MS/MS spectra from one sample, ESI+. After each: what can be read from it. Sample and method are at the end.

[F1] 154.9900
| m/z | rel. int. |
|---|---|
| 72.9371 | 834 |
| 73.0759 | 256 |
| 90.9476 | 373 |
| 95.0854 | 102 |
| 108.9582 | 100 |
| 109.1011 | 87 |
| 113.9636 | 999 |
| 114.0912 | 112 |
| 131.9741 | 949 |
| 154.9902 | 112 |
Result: Likely inorganic or metal-containing ion. Estimated probability 0.80. It comes off at 431 s.

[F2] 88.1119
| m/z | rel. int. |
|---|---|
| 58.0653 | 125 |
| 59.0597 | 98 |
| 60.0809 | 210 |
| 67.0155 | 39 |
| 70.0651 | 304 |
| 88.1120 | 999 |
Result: Likely formula C5H13N ([M+H]+, ion C5H14N+). It comes off at 431 s.

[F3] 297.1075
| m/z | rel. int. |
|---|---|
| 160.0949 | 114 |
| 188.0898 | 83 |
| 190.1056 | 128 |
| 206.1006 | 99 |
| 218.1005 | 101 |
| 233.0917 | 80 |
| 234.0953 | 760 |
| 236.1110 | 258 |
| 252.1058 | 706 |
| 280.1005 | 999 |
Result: Ion formula C13H17N2O6+; adduct and structure open. This scan alone may not settle the call. Some main peaks are unassigned, so the spectrum may be mixed. It comes off at 432 s.

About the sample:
Organism or sample type: Komagataella phaffii
Acquired on: Q Exactive HF
Preparation in this study: Acquity HSS T3 reverse phase column (2.1 x 150 mm, 1.8 um); A: water 0.1% formic acid, B: 95% acetonitrile; Q Exactive HF, DDA, positive mode.
Method: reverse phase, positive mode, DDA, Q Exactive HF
Title: Komagataella phaffii metabolites RP ACN
